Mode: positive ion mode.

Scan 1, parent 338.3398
338.340 = 100 [C22H44NO+ precursor]
321.313 = 42 [C22H41O+]
303.303 = 30 [C22H39+]
149.132 = 22 [C11H17+]
135.116 = 29 [C10H15+]
123.116 = 14 [C9H15+]
121.100 = 23 [C9H13+]
114.091 = 19 [C6H12NO+]
111.116 = 32 [C8H15+]
111.080 = 15 [C7H11O+]
109.101 = 27 [C8H13+]
100.075 = 18 [C5H10NO+]
97.101 = 51 [C7H13+]
97.064 = 16 [C6H9O+]
95.085 = 34 [C7H11+]
85.101 = 14 [C6H13+]
83.085 = 62 [C6H11+]
81.070 = 38 [C6H9+]
Interpretation: C22H44NO+; most likely C22H43NO as [M+H]+. No structure assigned. Estimated probability 0.98. Retention time: 5.7 min.

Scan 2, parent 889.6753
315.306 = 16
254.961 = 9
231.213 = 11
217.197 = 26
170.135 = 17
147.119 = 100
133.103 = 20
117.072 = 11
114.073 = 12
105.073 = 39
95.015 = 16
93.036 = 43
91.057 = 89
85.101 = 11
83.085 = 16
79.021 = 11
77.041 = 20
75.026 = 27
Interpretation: By mass alone: 85.101 C6H13+, 83.085 C6H11+. Retention time: 5.7 min.

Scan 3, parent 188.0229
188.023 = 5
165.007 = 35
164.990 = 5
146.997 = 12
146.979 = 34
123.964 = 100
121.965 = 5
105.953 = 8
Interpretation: Probably not a sample metabolite as such: iron adduct ion, FeC5H12N2O2+. Estimated probability 0.81. Retention time: 5.7 min.

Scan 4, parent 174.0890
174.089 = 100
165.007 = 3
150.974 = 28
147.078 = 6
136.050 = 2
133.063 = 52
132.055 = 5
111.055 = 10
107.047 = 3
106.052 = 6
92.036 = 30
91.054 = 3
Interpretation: Mass differences fit HCN to 147.078. By mass alone: 132.055 C7H6N3+, 91.054 C7H7+. Retention time: 5.7 min.

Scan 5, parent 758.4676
758.468 = 30 [C41H70NNaO8P+ precursor]
715.432 = 24
645.802 = 5
635.462 = 5
617.450 = 84 [C39H62NaO4+]
595.467 = 21
380.760 = 5
164.007 = 98 [C2H8NNaO4P+]
145.997 = 7 [C2H6NNaO3P+]
135.116 = 7 [C10H15+]
121.101 = 9 [C9H13+]
120.965 = 100
109.100 = 5 [C8H13+]
107.085 = 5 [C8H11+]
95.085 = 8 [C7H11+]
93.069 = 11 [C7H9+]
81.070 = 7 [C6H9+]
79.054 = 12 [C6H7+]
Interpretation: Composition C41H70NNaO8P+; not identified further. Estimated probability 0.97. Retention time: 5.7 min.

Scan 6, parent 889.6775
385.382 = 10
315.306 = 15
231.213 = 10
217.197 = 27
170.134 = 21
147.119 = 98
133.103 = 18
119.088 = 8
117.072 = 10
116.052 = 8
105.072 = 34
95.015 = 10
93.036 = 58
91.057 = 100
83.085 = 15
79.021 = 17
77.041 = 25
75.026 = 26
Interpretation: By mass alone: 83.085 C6H11+. Retention time: 5.7 min.

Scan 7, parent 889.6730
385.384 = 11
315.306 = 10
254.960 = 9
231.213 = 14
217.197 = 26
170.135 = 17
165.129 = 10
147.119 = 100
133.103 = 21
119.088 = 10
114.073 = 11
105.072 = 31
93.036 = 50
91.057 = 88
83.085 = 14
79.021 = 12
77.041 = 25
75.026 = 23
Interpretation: By mass alone: 83.085 C6H11+. Retention time: 5.8 min.

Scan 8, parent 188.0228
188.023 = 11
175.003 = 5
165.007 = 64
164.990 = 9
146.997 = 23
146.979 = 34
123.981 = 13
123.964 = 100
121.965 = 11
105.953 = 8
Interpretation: Probably not a sample metabolite as such: iron adduct ion, FeC5H12N2O2+. Estimated probability 0.81. Retention time: 5.8 min.

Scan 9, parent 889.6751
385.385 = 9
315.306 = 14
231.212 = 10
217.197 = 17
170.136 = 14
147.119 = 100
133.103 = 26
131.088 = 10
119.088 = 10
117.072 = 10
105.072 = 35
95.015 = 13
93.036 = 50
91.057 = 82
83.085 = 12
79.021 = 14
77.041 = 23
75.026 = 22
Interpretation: By mass alone: 83.085 C6H11+. Retention time: 5.8 min.

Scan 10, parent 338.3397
338.340 = 100 [C22H44NO+ precursor]
321.313 = 38 [C22H41O+]
303.303 = 38 [C22H39+]
163.147 = 17 [C12H19+]
149.131 = 24 [C11H17+]
135.116 = 34 [C10H15+]
123.116 = 15 [C9H15+]
121.100 = 19 [C9H13+]
114.091 = 18 [C6H12NO+]
111.116 = 30 [C8H15+]
109.101 = 19 [C8H13+]
100.075 = 18 [C5H10NO+]
97.101 = 56 [C7H13+]
97.064 = 21 [C6H9O+]
95.085 = 41 [C7H11+]
93.069 = 16 [C7H9+]
83.085 = 54 [C6H11+]
81.070 = 34 [C6H9+]
Interpretation: C22H44NO+; most likely C22H43NO as [M+H]+. No structure assigned. Estimated probability 0.98. Retention time: 5.9 min.

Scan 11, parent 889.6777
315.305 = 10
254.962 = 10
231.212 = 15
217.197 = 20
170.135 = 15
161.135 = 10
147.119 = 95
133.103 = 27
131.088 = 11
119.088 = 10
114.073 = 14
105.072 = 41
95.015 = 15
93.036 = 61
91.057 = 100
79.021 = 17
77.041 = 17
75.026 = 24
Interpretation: Unknown. Retention time: 5.9 min.

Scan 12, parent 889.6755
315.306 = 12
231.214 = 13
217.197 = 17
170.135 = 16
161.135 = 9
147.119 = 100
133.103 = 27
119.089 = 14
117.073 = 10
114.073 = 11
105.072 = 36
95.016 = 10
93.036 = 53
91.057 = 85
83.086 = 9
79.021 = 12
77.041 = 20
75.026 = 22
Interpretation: By mass alone: 83.086 C6H11+. Retention time: 5.9 min.

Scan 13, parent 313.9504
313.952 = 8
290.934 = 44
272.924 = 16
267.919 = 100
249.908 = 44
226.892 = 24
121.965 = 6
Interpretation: Reads as inorganic or metal-containing ion. Estimated probability 0.80. Retention time: 5.9 min.

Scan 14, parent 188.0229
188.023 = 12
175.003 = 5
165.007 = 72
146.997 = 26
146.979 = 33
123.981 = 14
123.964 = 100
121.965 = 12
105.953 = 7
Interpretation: Probably not a sample metabolite as such: iron adduct ion, FeC5H12N2O2+. Estimated probability 0.81. Retention time: 5.9 min.

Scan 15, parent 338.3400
338.340 = 100 [C22H44NO+ precursor]
321.313 = 34 [C22H41O+]
303.302 = 28 [C22H39+]
163.147 = 14 [C12H19+]
149.132 = 16 [C11H17+]
135.116 = 25 [C10H15+]
121.101 = 22 [C9H13+]
114.091 = 15 [C6H12NO+]
111.116 = 20 [C8H15+]
111.080 = 16 [C7H11O+]
109.100 = 20 [C8H13+]
100.075 = 17 [C5H10NO+]
97.101 = 44 [C7H13+]
97.064 = 13 [C6H9O+]
95.085 = 33 [C7H11+]
93.070 = 12 [C7H9+]
83.085 = 49 [C6H11+]
81.069 = 29 [C6H9+]
Interpretation: C22H44NO+; most likely C22H43NO as [M+H]+. No structure assigned. Class: Fatty Acyls. Estimated probability 0.97. Retention time: 6.0 min.

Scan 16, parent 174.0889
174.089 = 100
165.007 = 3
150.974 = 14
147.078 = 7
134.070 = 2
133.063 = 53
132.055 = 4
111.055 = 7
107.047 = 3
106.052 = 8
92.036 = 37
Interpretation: Mass differences fit HCN to 147.078. By mass alone: 132.055 C7H6N3+. Retention time: 6.0 min.

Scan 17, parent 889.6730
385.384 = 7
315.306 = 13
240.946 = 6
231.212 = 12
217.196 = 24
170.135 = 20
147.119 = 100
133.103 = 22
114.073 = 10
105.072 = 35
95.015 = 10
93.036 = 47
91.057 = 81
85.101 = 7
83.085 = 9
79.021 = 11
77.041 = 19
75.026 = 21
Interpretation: By mass alone: 85.101 C6H13+, 83.085 C6H11+. Retention time: 6.0 min.

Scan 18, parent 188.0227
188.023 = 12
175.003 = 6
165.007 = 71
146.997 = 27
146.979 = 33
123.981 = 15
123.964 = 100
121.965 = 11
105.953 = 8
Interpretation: Probably not a sample metabolite as such: iron adduct ion, FeC5H12N2O2+. Estimated probability 0.81. Retention time: 6.0 min.

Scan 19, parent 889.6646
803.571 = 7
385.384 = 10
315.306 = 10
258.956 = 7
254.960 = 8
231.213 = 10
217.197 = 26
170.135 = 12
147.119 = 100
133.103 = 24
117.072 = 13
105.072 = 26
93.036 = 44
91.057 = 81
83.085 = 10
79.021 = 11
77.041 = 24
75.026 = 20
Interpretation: By mass alone: 83.085 C6H11+. Retention time: 6.0 min.

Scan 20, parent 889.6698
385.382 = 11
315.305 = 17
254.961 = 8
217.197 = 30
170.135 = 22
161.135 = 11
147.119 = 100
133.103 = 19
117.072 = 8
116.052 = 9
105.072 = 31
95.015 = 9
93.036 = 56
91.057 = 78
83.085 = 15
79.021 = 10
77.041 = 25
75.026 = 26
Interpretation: By mass alone: 83.085 C6H11+. Retention time: 6.0 min.

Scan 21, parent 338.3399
338.340 = 100 [C22H44NO+ precursor]
321.313 = 33 [C22H41O+]
303.304 = 29 [C22H39+]
149.132 = 23 [C11H17+]
135.116 = 30 [C10H15+]
128.106 = 15 [C7H14NO+]
123.116 = 18 [C9H15+]
121.100 = 26 [C9H13+]
114.091 = 26 [C6H12NO+]
111.116 = 31 [C8H15+]
109.101 = 31 [C8H13+]
107.085 = 15 [C8H11+]
100.075 = 14 [C5H10NO+]
97.100 = 53 [C7H13+]
95.085 = 45 [C7H11+]
93.069 = 14 [C7H9+]
83.085 = 51 [C6H11+]
81.069 = 33 [C6H9+]
Interpretation: C22H44NO+; most likely C22H43NO as [M+H]+. No structure assigned. Class: Fatty Acyls. Estimated probability 0.97. Retention time: 6.0 min.

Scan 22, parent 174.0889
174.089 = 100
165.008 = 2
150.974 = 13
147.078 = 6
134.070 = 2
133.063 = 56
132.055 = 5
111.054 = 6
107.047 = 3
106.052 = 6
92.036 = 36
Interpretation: Mass differences fit HCN to 147.078. By mass alone: 132.055 C7H6N3+. Retention time: 6.1 min.

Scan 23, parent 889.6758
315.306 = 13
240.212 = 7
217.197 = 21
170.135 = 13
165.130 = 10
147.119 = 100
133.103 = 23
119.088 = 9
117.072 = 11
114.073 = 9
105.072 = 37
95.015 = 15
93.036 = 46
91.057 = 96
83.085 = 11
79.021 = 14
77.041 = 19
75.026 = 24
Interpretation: By mass alone: 83.085 C6H11+. Retention time: 6.1 min.

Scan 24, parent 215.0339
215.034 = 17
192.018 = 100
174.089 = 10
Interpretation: Probably not a sample metabolite as such: iron adduct ion, FeC6H13N3O2+. Estimated probability 0.63. Retention time: 6.1 min.

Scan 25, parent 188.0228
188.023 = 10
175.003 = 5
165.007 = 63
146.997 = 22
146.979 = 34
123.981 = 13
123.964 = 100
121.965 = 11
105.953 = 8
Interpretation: Probably not a sample metabolite as such: iron adduct ion, FeC5H12N2O2+. Estimated probability 0.81. Retention time: 6.1 min.

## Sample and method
Source: Cucumis melo
MS platform: Q Exactive
Material: seed radicle
Treatment: water control
Project: Bacterized roots 3 (missing samples)
Keywords: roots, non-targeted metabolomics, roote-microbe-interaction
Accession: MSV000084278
